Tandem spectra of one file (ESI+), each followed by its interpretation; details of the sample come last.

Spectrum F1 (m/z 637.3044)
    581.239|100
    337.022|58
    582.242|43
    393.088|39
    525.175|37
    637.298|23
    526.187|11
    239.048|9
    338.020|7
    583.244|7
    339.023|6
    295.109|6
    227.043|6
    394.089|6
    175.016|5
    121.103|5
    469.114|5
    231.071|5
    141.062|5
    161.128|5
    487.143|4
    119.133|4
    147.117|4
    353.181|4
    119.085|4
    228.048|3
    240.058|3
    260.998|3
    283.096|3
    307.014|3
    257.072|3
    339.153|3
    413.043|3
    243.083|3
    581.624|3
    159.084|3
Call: Tentative composition C33H51O8P2+. Estimated probability 0.58. Retention 374 s.
Peaks:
- 637.298 C33H51O8P2+ precursor
- 581.239 C29H43O8P2+ (C4H8 lost)
- 525.175 C25H35O8P2+
- 469.114 C21H27O8P2+
- 393.088 C15H23O8P2+
- 175.016 C6H8O4P+
- 147.117 C11H15+
Chance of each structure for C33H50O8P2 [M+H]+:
- CC(C)(C)c1ccc(OP2(=O)OCC3(CO2)COP(=O)(Oc2ccc(C(C)(C)C)cc2C(C)(C)C)OC3)c(C(C)(C)C)c1, p=0.47
- none of these, p=0.53

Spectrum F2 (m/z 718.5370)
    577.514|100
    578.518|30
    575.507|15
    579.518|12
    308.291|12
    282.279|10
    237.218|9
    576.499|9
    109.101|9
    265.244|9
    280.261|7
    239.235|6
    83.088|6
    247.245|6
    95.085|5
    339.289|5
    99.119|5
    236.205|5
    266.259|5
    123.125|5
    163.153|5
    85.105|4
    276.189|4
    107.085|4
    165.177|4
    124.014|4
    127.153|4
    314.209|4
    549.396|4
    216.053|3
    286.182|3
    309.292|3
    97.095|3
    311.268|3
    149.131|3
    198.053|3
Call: C39H77NO8P+; most likely C39H76NO8P as [M+H]+. No structure assigned. Likely class: Glycerophospholipids. Estimated probability 0.97. Retention 418 s.
Peaks:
- 576.499 C36H66NO4+
- 575.507 C37H67O4+
- 339.289 C21H39O3+
- 308.291 C20H38NO+
- 282.279 C18H36NO+
- 280.261 C18H34NO+
- 247.245 C18H31+
- 239.235 C16H31O+
- 109.101 C8H13+
- 107.085 C8H11+
- 95.085 C7H11+

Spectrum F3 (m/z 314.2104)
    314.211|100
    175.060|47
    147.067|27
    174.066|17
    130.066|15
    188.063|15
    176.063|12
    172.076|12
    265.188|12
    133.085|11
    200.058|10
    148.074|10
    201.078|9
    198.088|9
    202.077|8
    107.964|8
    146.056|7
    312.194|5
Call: Tentative composition C20H28NO2+. Retention 467 s.

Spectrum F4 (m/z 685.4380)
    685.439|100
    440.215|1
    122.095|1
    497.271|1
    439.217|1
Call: Tentative composition C42H63NaO4P+. This ion alone may not settle the call. Estimated probability 0.74. Retention 443 s.

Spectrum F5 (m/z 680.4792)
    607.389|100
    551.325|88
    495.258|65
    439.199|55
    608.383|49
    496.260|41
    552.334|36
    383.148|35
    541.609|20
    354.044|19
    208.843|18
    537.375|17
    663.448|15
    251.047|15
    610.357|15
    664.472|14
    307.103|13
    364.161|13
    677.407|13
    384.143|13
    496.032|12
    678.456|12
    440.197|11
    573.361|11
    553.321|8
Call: Tentative composition C42H67NO4P+. Likely class: Organic phosphoric acids and derivatives. Estimated probability 0.85. Retention 438 s.
Peaks:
- 663.448 C42H64O4P+ (NH3 lost)
- 608.383 C37H55NO4P+ (C5H12 lost)
- 607.389 C38H56O4P+ (C4H11N lost)
- 551.325 C34H48O4P+
- 496.260 C29H39NO4P+
- 440.197 C25H31NO4P+
- 439.199 C26H32O4P+

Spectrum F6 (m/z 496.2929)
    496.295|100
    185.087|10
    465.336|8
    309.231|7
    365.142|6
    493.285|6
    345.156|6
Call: Tentative composition C28H44NNaO3P+. This ion alone may not settle the call. Retention 393 s.

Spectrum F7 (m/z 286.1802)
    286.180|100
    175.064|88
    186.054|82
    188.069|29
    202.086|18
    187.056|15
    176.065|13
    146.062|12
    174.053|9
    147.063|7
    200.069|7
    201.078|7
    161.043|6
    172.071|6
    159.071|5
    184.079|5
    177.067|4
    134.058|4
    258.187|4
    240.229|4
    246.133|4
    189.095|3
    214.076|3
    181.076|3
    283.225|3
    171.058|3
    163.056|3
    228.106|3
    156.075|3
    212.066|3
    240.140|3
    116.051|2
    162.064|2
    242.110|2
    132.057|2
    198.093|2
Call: Reads as calcium adduct ion (CaC15H29NNa+). Estimated probability 0.79. Retention 452 s.

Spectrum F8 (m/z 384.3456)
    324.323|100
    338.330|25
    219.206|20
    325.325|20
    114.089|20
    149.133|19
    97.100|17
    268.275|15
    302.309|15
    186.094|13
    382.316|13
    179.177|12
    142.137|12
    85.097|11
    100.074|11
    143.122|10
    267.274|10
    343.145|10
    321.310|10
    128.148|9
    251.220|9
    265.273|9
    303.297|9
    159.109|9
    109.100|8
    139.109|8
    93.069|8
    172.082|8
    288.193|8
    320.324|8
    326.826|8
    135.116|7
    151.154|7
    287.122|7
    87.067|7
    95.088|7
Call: Tentative composition C23H46NO3+. Estimated probability 0.55. Retention 394 s.
Peaks:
- 324.323 C21H42NO+ (C2H4O2 lost)
- 179.177 C13H23+
- 149.133 C11H17+
- 135.116 C10H15+
- 109.100 C8H13+
- 100.074 C5H10NO+
- 97.100 C7H13+
- 93.069 C7H9+
Chance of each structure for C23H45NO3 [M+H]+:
- [1-(octadecylamino)-1-oxopropan-2-yl] acetate, CCCCCCCCCCCCCCCCCCNC(=O)C(C)OC(C)=O, p=0.06
- methyl 4-(octadecylamino)-4-oxobutanoate, CCCCCCCCCCCCCCCCCCNC(=O)CCC(=O)OC, p=0.05
- none of these, p=0.89

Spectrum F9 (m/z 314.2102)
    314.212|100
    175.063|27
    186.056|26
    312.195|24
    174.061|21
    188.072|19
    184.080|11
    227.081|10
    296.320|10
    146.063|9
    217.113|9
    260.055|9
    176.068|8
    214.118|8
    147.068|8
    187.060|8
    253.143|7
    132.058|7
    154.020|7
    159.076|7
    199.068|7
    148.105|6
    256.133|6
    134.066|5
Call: Tentative composition C20H28NO2+. Retention 417 s.

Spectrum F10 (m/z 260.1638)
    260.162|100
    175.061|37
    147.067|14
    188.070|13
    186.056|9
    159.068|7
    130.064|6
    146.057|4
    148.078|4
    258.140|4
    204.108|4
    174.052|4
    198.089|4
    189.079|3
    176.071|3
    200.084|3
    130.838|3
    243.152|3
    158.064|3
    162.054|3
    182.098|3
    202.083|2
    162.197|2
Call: C16H22NO2+; most likely C16H21NO2 as [M+H]+. No structure assigned. Estimated probability 0.76. Retention 414 s.
Peaks:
- 260.162 C16H22NO2+ precursor
- 188.070 C11H10NO2+ (C5H12 lost)
- 182.098 C13H12N+ (C3H10O2 lost)
- 176.071 C10H10NO2+ (C6H12 lost)
- 162.054 C9H8NO2+ (C7H14 lost)
- 130.064 C9H8N+
Chance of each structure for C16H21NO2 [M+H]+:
- 2-heptyl-3-hydroxy-4(1H)-Quinolone, CCCCCCCc1nc2ccccc2c(O)c1O, p=0.17
- none of these, p=0.83

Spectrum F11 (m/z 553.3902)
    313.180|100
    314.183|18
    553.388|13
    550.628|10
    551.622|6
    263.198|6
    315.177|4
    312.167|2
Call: Likely CCCCCCCCCCCCOC(=O)CCSCCC(=O)OCCCCCCC(O)CCCCC or a close isomer (C30H58O5S, [M+Na]+). Likely class: Carboxylic acids and derivatives. This ion alone may not settle the call. Estimated probability 0.83. Retention 462 s.

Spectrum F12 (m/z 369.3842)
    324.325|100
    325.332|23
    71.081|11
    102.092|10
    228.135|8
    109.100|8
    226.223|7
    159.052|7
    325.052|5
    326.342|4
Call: Tentative composition C23H49N2O+. Estimated probability 0.80. Retention 408 s.
Peaks:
- 326.342 C21H44NO+ (C2H5N lost)
- 324.325 C21H42NO+ (C2H7N lost)
- 109.100 C8H13+
- 102.092 C5H12NO+
Chance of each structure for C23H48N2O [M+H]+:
- Stearamidopropyl dimethylamine, CCCCCCCCCCCCCCCCCC(=O)NCCCN(C)C, p=0.33
- N-[3-(dimethylamino)propyl]-16-methylheptadecanamide, CC(C)CCCCCCCCCCCCCCC(=O)NCCCN(C)C, p=0.16
- N-[1-(dimethylamino)propan-2-yl]octadecanamide, CCCCCCCCCCCCCCCCCC(=O)NC(C)CN(C)C, p=0.03
- none of these, p=0.48

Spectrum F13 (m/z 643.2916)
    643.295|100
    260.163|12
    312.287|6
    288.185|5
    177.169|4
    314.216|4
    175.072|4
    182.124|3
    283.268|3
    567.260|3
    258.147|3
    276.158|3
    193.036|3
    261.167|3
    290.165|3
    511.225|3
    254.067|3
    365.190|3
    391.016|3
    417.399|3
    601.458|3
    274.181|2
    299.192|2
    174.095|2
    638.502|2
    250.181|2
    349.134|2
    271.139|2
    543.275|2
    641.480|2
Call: Composition C33H50NaO7P2+; not identified further. This ion alone may not settle the call. Retention 427 s.

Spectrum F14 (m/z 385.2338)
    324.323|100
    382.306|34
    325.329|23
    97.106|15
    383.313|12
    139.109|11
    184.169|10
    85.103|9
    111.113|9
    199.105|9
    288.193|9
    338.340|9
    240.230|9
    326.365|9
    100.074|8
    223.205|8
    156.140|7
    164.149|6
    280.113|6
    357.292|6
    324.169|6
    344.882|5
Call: Tentative composition C19H33N2O6+. The call may need more than this one scan. Much of the strong signal is not assigned to this ion. Retention 398 s.

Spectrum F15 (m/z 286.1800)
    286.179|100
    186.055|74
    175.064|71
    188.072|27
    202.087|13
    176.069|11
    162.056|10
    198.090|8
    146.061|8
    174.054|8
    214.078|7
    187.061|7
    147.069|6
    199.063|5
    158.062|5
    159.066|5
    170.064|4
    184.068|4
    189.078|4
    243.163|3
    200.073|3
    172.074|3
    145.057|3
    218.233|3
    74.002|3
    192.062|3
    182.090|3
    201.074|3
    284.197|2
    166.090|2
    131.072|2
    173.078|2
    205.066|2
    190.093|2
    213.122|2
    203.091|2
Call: Reads as calcium adduct ion (CaC15H29NNa+). Estimated probability 0.79. Retention 422 s.

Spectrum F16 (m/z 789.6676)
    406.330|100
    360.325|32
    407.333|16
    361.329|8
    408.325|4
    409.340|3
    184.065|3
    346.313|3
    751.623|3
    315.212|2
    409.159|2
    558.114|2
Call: Tentative composition C46H90N2NaO6+. Estimated probability 0.51. Retention 396 s.

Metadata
Source: Pseudomonas aeruginosa
MS platform: microTOF LC
Extract: ethyl acetate/methanol
Strain: PA14
Genotype: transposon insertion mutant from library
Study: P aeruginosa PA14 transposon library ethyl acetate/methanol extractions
